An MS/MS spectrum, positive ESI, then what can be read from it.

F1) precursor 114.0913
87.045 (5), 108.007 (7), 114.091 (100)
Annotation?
Ion formula probably C6H12NO+. Elutes at 477 s.

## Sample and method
Species named by the depositors: Homo sapiens
Mass spectrometer: maXis
Study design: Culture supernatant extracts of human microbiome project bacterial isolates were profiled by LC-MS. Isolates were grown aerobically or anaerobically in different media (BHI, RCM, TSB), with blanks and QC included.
Extract: SPE, 100% methanol elution
Material: culture supernatant
Medium: reinforced clostridial medium
Strain: Propionibacterium acnes HL007PA1
Setting: anaerobic
Method: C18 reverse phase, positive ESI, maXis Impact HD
Title: HMP cultures full set
